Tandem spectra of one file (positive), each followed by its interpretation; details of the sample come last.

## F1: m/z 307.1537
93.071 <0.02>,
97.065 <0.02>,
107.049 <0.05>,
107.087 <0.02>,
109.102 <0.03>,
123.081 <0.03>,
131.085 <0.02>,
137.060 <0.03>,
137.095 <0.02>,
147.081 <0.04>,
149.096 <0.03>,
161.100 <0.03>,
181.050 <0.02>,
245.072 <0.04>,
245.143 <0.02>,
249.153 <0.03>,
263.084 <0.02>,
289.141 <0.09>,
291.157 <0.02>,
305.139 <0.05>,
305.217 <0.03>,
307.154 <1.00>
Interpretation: C15H24NaO5+; most likely C15H24O5 as [M+Na]+. No structure assigned. This scan alone may not settle the call. Estimated probability 0.83. RT = 3.6 min.
Peaks: m/z 307.154 C15H24NaO5+ (precursor); m/z 289.141 C15H22NaO4+; m/z 181.050 C9H9O4+; m/z 147.081 C10H11O+; m/z 137.060 C8H9O2+; m/z 123.081 C8H11O+; m/z 109.102 C8H13+; m/z 107.087 C8H11+; m/z 97.065 C6H9O+; m/z 93.071 C7H9+

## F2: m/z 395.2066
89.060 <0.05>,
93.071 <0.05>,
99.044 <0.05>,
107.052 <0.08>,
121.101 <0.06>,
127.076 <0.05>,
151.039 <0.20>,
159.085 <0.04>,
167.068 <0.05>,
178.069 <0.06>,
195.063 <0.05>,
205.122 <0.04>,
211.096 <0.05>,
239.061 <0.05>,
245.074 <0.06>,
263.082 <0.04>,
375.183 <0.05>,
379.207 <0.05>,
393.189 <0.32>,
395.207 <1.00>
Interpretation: Ion formula C19H32NaO7+; adduct and structure open. Another ion of the same compound would help confirm this. RT = 3.6 min

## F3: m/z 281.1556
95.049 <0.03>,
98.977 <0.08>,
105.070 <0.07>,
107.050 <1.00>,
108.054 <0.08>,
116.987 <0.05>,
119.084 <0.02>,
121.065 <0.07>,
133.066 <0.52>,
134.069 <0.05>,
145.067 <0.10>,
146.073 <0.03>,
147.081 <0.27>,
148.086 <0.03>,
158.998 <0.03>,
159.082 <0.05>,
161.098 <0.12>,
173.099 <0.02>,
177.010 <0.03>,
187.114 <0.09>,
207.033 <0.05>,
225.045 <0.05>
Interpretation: Tentative composition C19H21O2+. Estimated probability 0.70. RT = 3.6 min.
Peaks: m/z 187.114 C13H15O+; m/z 161.098 C11H13O+; m/z 159.082 C11H11O+; m/z 147.081 C10H11O+; m/z 145.067 C10H9O+; m/z 133.066 C9H9O+; m/z 121.065 C8H9O+; m/z 107.050 C7H7O+; m/z 105.070 C8H9+

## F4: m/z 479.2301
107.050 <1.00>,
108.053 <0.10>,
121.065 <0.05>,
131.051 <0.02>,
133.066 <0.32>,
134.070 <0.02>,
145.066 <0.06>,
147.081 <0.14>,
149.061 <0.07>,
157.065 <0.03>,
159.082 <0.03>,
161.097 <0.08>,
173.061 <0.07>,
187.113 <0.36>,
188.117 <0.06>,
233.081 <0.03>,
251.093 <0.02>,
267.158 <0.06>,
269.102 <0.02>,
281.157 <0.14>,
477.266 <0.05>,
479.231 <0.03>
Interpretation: Tentatively OCC1OC(OC(CCc2ccc(O)cc2)CC(O)CCc2ccc(O)cc2)C(O)C(O)C1O or a related isomer (C25H34O9, [M+H]+). Estimated probability 0.59. RT = 3.6 min.
Peaks: m/z 479.231 C25H35O9+ (precursor); m/z 267.158 C15H23O4+; m/z 187.113 C13H15O+; m/z 173.061 C11H9O2+; m/z 161.097 C11H13O+; m/z 149.061 C9H9O2+; m/z 147.081 C10H11O+; m/z 145.066 C10H9O+; m/z 133.066 C9H9O+; m/z 121.065 C8H9O+; m/z 107.050 C7H7O+
Chance of each structure for C25H34O9 [M+H]+: OCC1OC(OC(CCc2ccc(O)cc2)CC(O)CCc2ccc(O)cc2)C(O)C(O)C1O 59%; OCC1OC(OC(CCCCc2ccc(O)c(O)c2)CCc2ccc(O)cc2)C(O)C(O)C1O 5%; something else 36%

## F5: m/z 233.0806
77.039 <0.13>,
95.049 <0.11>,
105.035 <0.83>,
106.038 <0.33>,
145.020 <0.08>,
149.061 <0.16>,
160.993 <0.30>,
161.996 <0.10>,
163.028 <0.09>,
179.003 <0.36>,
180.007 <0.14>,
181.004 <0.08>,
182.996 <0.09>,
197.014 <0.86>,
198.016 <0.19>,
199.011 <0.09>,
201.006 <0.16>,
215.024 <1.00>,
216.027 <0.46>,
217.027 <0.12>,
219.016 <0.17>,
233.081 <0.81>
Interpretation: Ion formula C11H14NaO4+; adduct and structure open. Another ion of the same compound would help confirm this. Much of the strong signal is not assigned to this ion. RT = 3.7 min

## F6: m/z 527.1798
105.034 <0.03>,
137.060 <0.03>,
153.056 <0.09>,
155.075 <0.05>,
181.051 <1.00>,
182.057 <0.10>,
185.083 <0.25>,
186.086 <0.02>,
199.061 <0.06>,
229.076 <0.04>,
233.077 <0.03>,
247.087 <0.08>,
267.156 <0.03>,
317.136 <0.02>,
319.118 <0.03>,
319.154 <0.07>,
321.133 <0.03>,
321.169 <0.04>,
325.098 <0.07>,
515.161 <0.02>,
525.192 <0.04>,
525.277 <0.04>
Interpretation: Tentatively COc1cc(C(=O)OCC2OC(Oc3cc(OC)c(OC)c(OC)c3)C(O)C(O)C2O)cc(OC)c1O or a related isomer (C24H30O13, [M+H]+). Class: Tannins. Estimated probability 0.52. RT = 3.8 min.
Peaks: m/z 319.154 C18H23O5+; m/z 199.061 C9H11O5+; m/z 185.083 C9H13O4+; m/z 181.051 C9H9O4+; m/z 153.056 C8H9O3+
Chance of each structure for C24H30O13 [M+H]+: COc1cc(C(=O)OCC2OC(Oc3cc(OC)c(OC)c(OC)c3)C(O)C(O)C2O)cc(OC)c1O 12%; COc1cc(OC)c(OC2OC(COC(=O)c3cc(OC)c(O)c(OC)c3)C(O)C(O)C2O)c(OC)c1 (in silico) 4%; something else 84%

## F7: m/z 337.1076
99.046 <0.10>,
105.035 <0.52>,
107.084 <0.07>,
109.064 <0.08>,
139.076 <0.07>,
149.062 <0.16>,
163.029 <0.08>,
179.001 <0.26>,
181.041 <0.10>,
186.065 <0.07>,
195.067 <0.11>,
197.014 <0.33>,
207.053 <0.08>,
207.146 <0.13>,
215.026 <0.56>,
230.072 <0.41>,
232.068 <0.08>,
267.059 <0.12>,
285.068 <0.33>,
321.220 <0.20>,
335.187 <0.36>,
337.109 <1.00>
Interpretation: Tentative composition C18H18NaO5+. This scan alone may not settle the call. RT = 3.8 min

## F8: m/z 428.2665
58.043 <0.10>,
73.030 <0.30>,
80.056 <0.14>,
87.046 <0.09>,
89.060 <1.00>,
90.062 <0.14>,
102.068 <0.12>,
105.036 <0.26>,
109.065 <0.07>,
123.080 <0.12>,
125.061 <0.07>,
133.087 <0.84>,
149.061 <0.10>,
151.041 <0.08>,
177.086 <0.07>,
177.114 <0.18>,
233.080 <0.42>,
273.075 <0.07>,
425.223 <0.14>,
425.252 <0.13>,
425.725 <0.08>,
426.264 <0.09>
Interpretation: Small ions: 89.060 C4H9O2+, 73.030 C3H5O2+. Possible markers: 89.060 (polyethylene glycol unit). No confident formula. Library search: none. RT = 3.8 min

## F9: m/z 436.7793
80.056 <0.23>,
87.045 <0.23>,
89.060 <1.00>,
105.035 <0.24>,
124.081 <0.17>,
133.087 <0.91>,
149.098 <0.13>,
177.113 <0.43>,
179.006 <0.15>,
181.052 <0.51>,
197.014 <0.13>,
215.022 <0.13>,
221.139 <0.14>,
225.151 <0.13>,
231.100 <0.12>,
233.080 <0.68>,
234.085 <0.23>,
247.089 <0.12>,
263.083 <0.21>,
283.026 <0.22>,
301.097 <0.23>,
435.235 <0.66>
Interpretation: Small ions: 89.060 C4H9O2+, 87.045 C4H7O2+. Possible markers: 89.060 (polyethylene glycol unit). No confident formula. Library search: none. RT = 3.8 min

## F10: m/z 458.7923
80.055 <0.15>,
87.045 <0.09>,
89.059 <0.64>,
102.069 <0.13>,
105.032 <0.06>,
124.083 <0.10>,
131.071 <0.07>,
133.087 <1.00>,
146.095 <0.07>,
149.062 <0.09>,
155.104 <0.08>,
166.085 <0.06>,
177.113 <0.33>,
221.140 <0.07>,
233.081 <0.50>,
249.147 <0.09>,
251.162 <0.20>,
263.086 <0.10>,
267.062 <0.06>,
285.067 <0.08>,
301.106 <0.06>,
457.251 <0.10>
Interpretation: Small ions: 89.059 C4H9O2+, 87.045 C4H7O2+. Possible markers: 89.059 (polyethylene glycol unit). No confident formula. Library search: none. RT = 3.8 min

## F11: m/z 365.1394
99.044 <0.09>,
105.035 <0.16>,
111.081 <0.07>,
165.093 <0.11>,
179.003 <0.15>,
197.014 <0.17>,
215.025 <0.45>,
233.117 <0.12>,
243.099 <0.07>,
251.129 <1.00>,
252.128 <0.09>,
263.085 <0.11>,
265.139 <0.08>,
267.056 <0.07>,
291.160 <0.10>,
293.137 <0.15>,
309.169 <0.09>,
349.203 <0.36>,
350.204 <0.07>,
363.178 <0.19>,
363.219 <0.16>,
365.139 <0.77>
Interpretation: Tentative composition C20H22NaO5+. This scan alone may not settle the call. RT = 3.8 min

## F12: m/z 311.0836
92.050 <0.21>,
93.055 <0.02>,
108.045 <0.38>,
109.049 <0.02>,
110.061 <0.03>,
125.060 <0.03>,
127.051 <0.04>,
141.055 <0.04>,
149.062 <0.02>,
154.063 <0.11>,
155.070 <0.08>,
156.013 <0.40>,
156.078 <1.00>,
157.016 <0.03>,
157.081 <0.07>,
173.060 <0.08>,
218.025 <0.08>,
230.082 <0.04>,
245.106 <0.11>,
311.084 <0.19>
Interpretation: [M+H]+ of C12H14N4O4S; best candidate, uncertain: Sulfadimethoxine, COc1cc(NS(=O)(=O)c2ccc(N)cc2)nc(OC)n1. This scan alone may not settle the call. Estimated probability 0.64. RT = 3.9 min.
Peaks: m/z 311.084 C12H15N4O4S+ (precursor); m/z 245.106 C12H13N4O2+; m/z 218.025 C6H8N3O4S+; m/z 156.078 C6H10N3O2+; m/z 156.013 C6H6NO2S+; m/z 155.070 C8H11O3+; m/z 154.063 C6H8N3O2+; m/z 108.045 C6H6NO+; m/z 92.050 C6H6N+
Chance of each structure for C12H14N4O4S [M+H]+: Sulfadimethoxine, COc1cc(NS(=O)(=O)c2ccc(N)cc2)nc(OC)n1 64%; sulphamoprine, COc1cc(OC)nc(NS(=O)(=O)c2ccc(N)cc2)n1 8%; Sulfadoxine, COc1ncnc(NS(=O)(=O)c2ccc(N)cc2)c1OC 4%; something else 24%

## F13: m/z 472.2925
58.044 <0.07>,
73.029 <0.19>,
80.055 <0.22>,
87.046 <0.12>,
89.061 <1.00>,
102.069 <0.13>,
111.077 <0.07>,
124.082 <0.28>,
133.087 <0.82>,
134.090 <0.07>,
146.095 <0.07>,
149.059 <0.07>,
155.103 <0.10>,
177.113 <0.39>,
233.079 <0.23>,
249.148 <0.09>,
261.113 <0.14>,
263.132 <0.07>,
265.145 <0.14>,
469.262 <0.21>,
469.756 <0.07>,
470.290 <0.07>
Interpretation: Tentative composition C24H42NO8+. This scan alone may not settle the call. Estimated probability 0.76. RT = 3.9 min.
Peaks: m/z 265.145 C15H21O4+; m/z 249.148 C15H21O3+; m/z 233.079 C13H13O4+; m/z 177.113 C8H17O4+; m/z 149.059 C9H9O2+; m/z 146.095 C10H12N+; m/z 133.087 C6H13O3+; m/z 89.061 C4H9O2+; m/z 87.046 C4H7O2+; m/z 73.029 C3H5O2+

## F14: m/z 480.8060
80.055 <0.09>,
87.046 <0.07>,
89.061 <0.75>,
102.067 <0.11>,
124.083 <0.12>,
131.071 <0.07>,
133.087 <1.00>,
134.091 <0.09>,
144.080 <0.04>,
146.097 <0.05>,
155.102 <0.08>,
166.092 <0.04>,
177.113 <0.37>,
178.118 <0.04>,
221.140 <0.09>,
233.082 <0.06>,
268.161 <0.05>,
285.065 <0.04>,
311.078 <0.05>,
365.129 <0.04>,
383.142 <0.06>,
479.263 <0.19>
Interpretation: Small ions: 89.061 C4H9O2+, 87.046 C4H7O2+. Possible markers: 89.061 (polyethylene glycol unit). No confident formula. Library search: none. RT = 3.9 min

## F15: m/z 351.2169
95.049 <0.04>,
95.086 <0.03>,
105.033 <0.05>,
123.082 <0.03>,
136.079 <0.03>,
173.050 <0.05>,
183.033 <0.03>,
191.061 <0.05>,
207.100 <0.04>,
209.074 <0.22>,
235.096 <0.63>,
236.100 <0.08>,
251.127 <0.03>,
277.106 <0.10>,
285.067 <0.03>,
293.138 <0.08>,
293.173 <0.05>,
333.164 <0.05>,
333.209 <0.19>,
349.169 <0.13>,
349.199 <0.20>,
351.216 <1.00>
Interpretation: Tentative composition C20H31O5+. Estimated probability 0.88. RT = 3.9 min.
Peaks: m/z 351.216 C20H31O5+ (precursor); m/z 333.209 C20H29O4+; m/z 293.173 C17H25O4+; m/z 293.138 C16H21O5+; m/z 251.127 C14H19O4+; m/z 235.096 C13H15O4+; m/z 207.100 C12H15O3+; m/z 123.082 C8H11O+; m/z 105.033 C7H5O+; m/z 95.086 C7H11+; m/z 95.049 C6H7O+

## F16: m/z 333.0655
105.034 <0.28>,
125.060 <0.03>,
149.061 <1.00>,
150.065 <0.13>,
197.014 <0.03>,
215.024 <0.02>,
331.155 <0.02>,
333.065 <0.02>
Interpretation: [M+Na]+ of C12H14N4O4S; best candidate, uncertain: Sulfadimethoxine, COc1cc(NS(=O)(=O)c2ccc(N)cc2)nc(OC)n1. Another ion of the same compound would help confirm this. Estimated probability 0.69. RT = 3.9 min.
Peaks: m/z 333.065 C12H14N4NaO4S+ (precursor); m/z 149.061 C9H9O2+; m/z 105.034 C7H5O+

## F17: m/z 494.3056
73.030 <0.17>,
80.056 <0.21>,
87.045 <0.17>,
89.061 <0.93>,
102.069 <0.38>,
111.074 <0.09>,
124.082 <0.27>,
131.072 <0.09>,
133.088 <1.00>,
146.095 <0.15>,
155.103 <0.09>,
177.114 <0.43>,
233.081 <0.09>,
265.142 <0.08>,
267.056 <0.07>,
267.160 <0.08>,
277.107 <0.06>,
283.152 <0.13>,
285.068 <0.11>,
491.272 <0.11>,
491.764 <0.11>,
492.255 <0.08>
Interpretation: Small ions: 89.061 C4H9O2+, 87.045 C4H7O2+, 73.030 C3H5O2+. Possible markers: 89.061 (polyethylene glycol unit). No confident formula. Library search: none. RT = 3.9 min

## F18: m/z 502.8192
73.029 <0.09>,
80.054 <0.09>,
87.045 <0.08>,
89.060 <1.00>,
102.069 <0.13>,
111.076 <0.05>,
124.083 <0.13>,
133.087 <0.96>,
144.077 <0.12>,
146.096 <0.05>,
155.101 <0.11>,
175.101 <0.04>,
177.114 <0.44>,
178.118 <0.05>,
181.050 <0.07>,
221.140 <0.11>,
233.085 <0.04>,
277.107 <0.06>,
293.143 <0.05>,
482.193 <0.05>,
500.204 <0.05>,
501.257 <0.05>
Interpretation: Small ions: 89.060 C4H9O2+, 87.045 C4H7O2+, 73.029 C3H5O2+. Possible markers: 89.060 (polyethylene glycol unit). No confident formula. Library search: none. RT = 3.9 min

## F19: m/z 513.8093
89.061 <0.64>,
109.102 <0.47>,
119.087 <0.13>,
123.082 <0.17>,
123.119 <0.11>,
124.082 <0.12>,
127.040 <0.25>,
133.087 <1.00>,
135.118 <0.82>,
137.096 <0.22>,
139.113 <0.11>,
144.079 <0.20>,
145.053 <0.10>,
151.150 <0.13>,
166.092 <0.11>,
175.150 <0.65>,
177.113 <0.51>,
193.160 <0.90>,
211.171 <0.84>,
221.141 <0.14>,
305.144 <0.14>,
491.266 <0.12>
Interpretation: Small ions: 151.150 C11H19+, 135.118 C10H15+, 123.119 C9H15+, 89.061 C4H9O2+. Possible markers: 89.061 (polyethylene glycol unit). No confident formula. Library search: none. RT = 3.9 min

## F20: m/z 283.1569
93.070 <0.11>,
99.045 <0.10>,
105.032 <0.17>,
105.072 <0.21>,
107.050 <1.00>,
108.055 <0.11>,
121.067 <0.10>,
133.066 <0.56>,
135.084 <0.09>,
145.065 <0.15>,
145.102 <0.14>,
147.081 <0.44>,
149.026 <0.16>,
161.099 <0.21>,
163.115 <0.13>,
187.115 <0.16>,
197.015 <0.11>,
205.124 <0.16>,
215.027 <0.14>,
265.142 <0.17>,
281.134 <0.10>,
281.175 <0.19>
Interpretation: Tentative composition C15H23O5+. This scan alone may not settle the call. Estimated probability 0.82. RT = 4.0 min.
Peaks: m/z 265.142 C15H21O4+; m/z 205.124 C13H17O2+; m/z 147.081 C10H11O+; m/z 145.102 C11H13+; m/z 145.065 C10H9O+; m/z 133.066 C9H9O+; m/z 121.067 C8H9O+; m/z 107.050 C7H7O+; m/z 105.032 C7H5O+; m/z 99.045 C5H7O2+; m/z 93.070 C7H9+

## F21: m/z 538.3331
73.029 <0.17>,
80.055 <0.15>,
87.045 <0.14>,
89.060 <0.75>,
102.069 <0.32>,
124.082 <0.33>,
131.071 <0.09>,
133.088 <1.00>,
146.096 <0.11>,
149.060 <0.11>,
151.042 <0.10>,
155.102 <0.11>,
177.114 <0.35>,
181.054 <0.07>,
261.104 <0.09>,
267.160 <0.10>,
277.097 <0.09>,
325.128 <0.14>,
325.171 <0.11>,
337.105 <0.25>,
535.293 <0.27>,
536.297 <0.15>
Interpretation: Small ions: 89.060 C4H9O2+, 87.045 C4H7O2+, 73.029 C3H5O2+. Possible markers: 89.060 (polyethylene glycol unit). No confident formula. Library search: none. RT = 4.0 min

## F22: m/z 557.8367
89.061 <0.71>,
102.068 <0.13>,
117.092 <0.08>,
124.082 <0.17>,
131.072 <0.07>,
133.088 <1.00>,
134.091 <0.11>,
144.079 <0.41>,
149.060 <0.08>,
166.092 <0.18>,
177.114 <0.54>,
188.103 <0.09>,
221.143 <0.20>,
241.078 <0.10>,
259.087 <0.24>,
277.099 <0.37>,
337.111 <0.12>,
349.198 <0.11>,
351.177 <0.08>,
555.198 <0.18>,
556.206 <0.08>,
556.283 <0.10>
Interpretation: Small ions: 89.061 C4H9O2+. Possible markers: 89.061 (polyethylene glycol unit). No confident formula. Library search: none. RT = 4.0 min

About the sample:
Organism: Homo sapiens
Mass spectrometer: maXis
Preparation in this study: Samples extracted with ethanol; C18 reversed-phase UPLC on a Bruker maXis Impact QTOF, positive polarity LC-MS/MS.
Material: oral cavity swab
Clinical group: healthy late preterm infant
Method: C18 RP-UPLC maXis Impact positive mode
Tags: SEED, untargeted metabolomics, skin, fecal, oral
